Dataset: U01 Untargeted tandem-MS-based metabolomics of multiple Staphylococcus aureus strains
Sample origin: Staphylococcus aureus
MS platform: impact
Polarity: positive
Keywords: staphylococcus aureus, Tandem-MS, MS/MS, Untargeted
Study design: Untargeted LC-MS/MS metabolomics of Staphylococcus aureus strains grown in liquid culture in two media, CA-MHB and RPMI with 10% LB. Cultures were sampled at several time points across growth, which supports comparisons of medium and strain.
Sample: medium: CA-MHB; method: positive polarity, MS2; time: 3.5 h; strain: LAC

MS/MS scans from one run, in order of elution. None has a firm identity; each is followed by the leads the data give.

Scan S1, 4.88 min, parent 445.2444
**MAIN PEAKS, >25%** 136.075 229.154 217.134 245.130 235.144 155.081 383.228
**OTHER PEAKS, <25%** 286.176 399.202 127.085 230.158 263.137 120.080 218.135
Precursor loses C2H6O to 399.202. By mass alone: 120.080 C8H10N+.

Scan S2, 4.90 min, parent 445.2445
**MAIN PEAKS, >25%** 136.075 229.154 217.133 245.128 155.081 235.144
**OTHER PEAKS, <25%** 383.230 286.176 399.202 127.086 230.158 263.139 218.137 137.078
Ranked ion formulas (unconfirmed): C23H33N4O5+ (97% of fragment height). Precursor loses C2H6O to 399.202.

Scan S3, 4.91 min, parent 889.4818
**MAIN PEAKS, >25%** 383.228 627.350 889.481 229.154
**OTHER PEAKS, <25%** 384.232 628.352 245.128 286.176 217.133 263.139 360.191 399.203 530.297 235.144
Tentatively CCC(C)C(NC(=O)C1CCCN1C(=O)CNC(=O)C1CCCN1C(=O)C(Cc1ccccc1)NC(=O)C1CCCN1C(=O)C(Cc1ccc(O)cc1)NC(=O)C(N)C(C)C)C(=O)O or a related isomer (C46H64N8O10, [M+H]+). Likely class: Carboxylic acids and derivatives. Confidence 0.51.
Ranked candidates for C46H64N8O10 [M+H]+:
  CCC(C)C(NC(=O)C1CCCN1C(=O)CNC(=O)C1CCCN1C(=O)C(Cc1ccccc1)NC(=O)C1CCCN1C(=O)C(Cc1ccc(O)cc1)NC(=O)C(N)C(C)C)C(=O)O (38%)
  other (62%)
Assigned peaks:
  m/z 889.481 C46H65N8O10+ precursor
  m/z 263.139 C14H19N2O3+
  m/z 229.154 C11H21N2O3+
  m/z 217.133 C13H17N2O+

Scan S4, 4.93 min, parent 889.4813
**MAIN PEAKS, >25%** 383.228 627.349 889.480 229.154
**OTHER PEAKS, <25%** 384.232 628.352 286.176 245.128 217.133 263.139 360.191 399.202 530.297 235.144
Tentatively CCC(C)C(NC(=O)C1CCCN1C(=O)CNC(=O)C1CCCN1C(=O)C(Cc1ccccc1)NC(=O)C1CCCN1C(=O)C(Cc1ccc(O)cc1)NC(=O)C(N)C(C)C)C(=O)O or a related isomer (C46H64N8O10, [M+H]+). Likely class: Carboxylic acids and derivatives. Confidence 0.51.
Ranked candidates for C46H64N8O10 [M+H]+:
  CCC(C)C(NC(=O)C1CCCN1C(=O)CNC(=O)C1CCCN1C(=O)C(Cc1ccccc1)NC(=O)C1CCCN1C(=O)C(Cc1ccc(O)cc1)NC(=O)C(N)C(C)C)C(=O)O (38%)
  other (62%)
Assigned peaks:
  m/z 889.480 C46H65N8O10+ precursor
  m/z 263.139 C14H19N2O3+
  m/z 229.154 C11H21N2O3+
  m/z 217.133 C13H17N2O+

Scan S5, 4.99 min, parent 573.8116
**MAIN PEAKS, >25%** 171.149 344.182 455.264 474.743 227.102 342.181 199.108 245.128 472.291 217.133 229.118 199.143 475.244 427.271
No annotation.

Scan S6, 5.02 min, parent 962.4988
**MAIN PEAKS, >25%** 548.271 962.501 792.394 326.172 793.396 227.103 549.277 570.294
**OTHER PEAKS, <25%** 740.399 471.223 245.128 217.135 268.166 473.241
Ion C48H68N9O12+, likely [M+H]+ of C48H67N9O12; structure open. Confidence 0.85.
Ranked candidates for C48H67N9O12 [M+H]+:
  CC(NC(=O)C(N)C(C)C)C(=O)N1CCCC1C(=O)NC(Cc1ccccc1)C(=O)N1CCCC1C(=O)NC(CCC(=O)O)C(=O)NC(C(=O)NC(Cc1ccccc1)C(=O)NCC(=O)O)C(C)C (in silico) (14%)
  other (86%)
Assigned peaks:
  m/z 962.501 C48H68N9O12+ precursor
  m/z 245.128 C14H17N2O2+

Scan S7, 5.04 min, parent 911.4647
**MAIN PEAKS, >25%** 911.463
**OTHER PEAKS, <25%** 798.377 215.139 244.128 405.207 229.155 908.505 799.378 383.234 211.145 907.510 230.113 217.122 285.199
Ion C46H64N8NaO10+, likely [M+Na]+ of C46H64N8O10; structure open. Likely class: Carboxylic acids and derivatives. Another ion of the same compound would help confirm this. Confidence 0.87.
Assigned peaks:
  m/z 911.463 C46H64N8NaO10+ precursor
  m/z 217.122 C14H17O2+

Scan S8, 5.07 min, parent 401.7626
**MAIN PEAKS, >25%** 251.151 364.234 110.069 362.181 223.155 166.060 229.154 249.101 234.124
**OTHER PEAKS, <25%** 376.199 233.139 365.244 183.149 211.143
Unassigned.

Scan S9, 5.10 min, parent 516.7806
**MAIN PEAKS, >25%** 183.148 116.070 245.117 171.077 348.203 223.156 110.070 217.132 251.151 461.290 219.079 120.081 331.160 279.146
By mass alone: 120.081 C8H10N+, 116.070 C5H10NO2+. Often a marker: 120.081 (phenylalanine immonium); isomers are possible.

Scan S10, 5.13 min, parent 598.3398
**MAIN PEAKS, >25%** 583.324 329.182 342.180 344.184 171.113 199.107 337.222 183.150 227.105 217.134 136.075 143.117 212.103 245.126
Unknown.

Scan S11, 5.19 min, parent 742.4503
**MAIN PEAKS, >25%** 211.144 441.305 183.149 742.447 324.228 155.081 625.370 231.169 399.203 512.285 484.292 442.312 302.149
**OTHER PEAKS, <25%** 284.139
Tentatively CCC(C)C(NC(=O)C(NC(=O)C1CCCN1C(=O)C(Cc1ccccc1)NC(=O)C1CCCN1C(=O)CN)C(C)CC)C(=O)NC(C(=O)O)C(C)C or a related isomer (C38H59N7O8, [M+H]+). Confidence 0.52.
Ranked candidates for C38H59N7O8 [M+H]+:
  CCC(C)C(NC(=O)C(NC(=O)C1CCCN1C(=O)C(Cc1ccccc1)NC(=O)C1CCCN1C(=O)CN)C(C)CC)C(=O)NC(C(=O)O)C(C)C (42%)
  CCC(C)C(NC(=O)C1CCCN1C(=O)C(Cc1ccccc1)NC(=O)C1CCCN1C(=O)CN)C(=O)NC(CC(C)C)C(=O)NC(C(=O)O)C(C)C (12%)
  other (46%)
Assigned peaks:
  m/z 742.447 C38H60N7O8+ precursor
  m/z 512.285 C27H38N5O5+
  m/z 302.149 C16H20N3O3+
  m/z 284.139 C16H18N3O2+
  m/z 231.169 C11H23N2O3+
  m/z 211.144 C11H19N2O2+
  m/z 183.149 C10H19N2O+
  m/z 155.081 C7H11N2O2+

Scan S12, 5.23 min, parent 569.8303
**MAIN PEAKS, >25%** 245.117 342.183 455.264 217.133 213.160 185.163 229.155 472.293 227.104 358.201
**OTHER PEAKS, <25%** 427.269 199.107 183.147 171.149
Unknown.

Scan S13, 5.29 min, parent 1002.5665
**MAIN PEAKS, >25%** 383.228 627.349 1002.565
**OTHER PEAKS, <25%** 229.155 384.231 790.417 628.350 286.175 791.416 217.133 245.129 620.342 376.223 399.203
Ion C52H76N9O11+, likely [M+H]+ of C52H75N9O11; structure open. Confidence 0.88.
Assigned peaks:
  m/z 1002.565 C52H76N9O11+ precursor
  m/z 217.133 C13H17N2O+

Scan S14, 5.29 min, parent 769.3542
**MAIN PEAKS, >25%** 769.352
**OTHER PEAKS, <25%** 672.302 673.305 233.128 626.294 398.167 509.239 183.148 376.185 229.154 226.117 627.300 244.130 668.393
Ion C39H50N6NaO9+, likely [M+Na]+ of C39H50N6O9; structure open. Another ion of the same compound would help confirm this. Confidence 0.89.
Assigned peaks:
  m/z 769.352 C39H50N6NaO9+ precursor
  m/z 183.148 C10H19N2O+

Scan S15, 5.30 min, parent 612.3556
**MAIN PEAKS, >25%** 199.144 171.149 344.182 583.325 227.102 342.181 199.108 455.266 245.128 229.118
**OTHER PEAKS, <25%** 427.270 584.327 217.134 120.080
By mass alone: 171.149 C9H19N2O+.

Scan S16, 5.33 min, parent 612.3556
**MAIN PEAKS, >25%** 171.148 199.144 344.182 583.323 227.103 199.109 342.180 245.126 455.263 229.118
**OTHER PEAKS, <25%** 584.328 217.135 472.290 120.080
By mass alone: 120.080 C8H10N+. Often a marker: 120.080 (phenylalanine immonium); isomers are possible.

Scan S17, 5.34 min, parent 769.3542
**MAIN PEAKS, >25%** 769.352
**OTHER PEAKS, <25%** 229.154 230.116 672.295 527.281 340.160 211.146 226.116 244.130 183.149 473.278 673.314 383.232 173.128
Ion C39H50N6NaO9+, likely [M+Na]+ of C39H50N6O9; structure open. Another ion of the same compound would help confirm this. Confidence 0.87.
Assigned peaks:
  m/z 769.352 C39H50N6NaO9+ precursor
  m/z 183.149 C10H19N2O+

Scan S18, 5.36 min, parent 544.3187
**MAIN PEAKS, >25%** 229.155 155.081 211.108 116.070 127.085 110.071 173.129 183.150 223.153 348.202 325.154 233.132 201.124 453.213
By mass alone: 116.070 C5H10NO2+.

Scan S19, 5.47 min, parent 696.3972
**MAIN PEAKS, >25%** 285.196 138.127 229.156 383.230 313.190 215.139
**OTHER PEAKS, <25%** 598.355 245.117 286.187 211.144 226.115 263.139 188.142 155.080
By mass alone: 138.127 C9H16N+.

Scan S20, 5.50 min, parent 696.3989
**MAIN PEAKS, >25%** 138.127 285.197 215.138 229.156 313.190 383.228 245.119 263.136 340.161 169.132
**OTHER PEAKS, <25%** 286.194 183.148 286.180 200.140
Unknown.

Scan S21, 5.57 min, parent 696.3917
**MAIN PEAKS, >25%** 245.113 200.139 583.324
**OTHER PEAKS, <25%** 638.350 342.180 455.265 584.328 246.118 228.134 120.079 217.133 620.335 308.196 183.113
No confident match or formula.

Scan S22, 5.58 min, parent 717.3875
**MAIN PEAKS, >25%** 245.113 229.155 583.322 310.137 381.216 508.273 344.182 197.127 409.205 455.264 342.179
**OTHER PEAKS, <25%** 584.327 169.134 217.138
By mass alone: 169.134 C9H17N2O+.

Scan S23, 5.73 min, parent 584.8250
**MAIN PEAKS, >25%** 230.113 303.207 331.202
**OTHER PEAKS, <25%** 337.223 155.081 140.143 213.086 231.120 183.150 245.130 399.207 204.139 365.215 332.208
By mass alone: 140.143 C9H18N+.

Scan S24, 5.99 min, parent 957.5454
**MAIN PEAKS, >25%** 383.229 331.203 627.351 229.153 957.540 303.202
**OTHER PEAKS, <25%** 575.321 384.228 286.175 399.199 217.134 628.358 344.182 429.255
Ion C51H73N8O10+, likely [M+H]+ of C51H72N8O10; structure open. Confidence 0.80.
Assigned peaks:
  m/z 957.540 C51H73N8O10+ precursor
  m/z 229.153 C11H21N2O3+
  m/z 217.134 C13H17N2O+

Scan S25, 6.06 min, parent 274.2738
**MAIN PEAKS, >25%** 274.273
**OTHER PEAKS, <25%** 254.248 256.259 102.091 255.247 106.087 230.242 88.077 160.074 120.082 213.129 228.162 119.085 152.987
Composition C16H36NO2+; not identified further.

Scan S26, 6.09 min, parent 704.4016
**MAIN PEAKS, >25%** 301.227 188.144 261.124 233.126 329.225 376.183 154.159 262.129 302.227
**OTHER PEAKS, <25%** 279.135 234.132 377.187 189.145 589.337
Ion C39H54N5O7+, likely [M+H]+ of C39H53N5O7; structure open. Confidence 0.79.
Assigned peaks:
  m/z 589.337 C34H45N4O5+
  m/z 329.225 C25H29+
  m/z 301.227 C19H29N2O+
  m/z 233.126 C13H17N2O2+
  m/z 188.144 C13H18N+
  m/z 154.159 C10H20N+

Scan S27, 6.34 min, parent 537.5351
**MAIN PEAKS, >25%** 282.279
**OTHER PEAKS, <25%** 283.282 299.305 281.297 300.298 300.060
Tentatively N-[2-(hexadecanoylamino)ethyl]hexadecanamide, CCCCCCCCCCCCCCCC(=O)NCCNC(=O)CCCCCCCCCCCCCCC or a related isomer (C34H68N2O2, [M+H]+). A better scan would help confirm this. Confidence 0.59.
Ranked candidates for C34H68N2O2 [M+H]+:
  N-[2-(hexadecanoylamino)ethyl]hexadecanamide, CCCCCCCCCCCCCCCC(=O)NCCNC(=O)CCCCCCCCCCCCCCC (59%)
  other (41%)
Assigned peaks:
  m/z 299.305 C18H39N2O+
  m/z 282.279 C18H36NO+

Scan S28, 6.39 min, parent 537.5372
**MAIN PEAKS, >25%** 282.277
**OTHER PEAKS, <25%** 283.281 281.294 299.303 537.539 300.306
Tentatively N-[2-(hexadecanoylamino)ethyl]hexadecanamide, CCCCCCCCCCCCCCCC(=O)NCCNC(=O)CCCCCCCCCCCCCCC or a related isomer (C34H68N2O2, [M+H]+). Confidence 0.68.
Ranked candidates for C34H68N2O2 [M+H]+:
  N-[2-(hexadecanoylamino)ethyl]hexadecanamide, CCCCCCCCCCCCCCCC(=O)NCCNC(=O)CCCCCCCCCCCCCCC (68%)
  other (32%)
Assigned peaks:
  m/z 537.539 C34H69N2O2+ precursor
  m/z 299.303 C18H39N2O+
  m/z 282.277 C18H36NO+
  m/z 281.294 C18H37N2+

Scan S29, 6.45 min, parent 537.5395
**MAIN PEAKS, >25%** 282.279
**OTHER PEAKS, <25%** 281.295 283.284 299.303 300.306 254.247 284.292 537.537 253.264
Tentatively N-[2-(hexadecanoylamino)ethyl]hexadecanamide, CCCCCCCCCCCCCCCC(=O)NCCNC(=O)CCCCCCCCCCCCCCC or a related isomer (C34H68N2O2, [M+H]+). Likely class: Fatty Acyls. Confidence 0.68.
Ranked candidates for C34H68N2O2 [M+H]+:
  N-[2-(hexadecanoylamino)ethyl]hexadecanamide, CCCCCCCCCCCCCCCC(=O)NCCNC(=O)CCCCCCCCCCCCCCC (68%)
  other (32%)
Assigned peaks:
  m/z 537.537 C34H69N2O2+ precursor
  m/z 299.303 C18H39N2O+
  m/z 282.279 C18H36NO+
  m/z 281.295 C18H37N2+
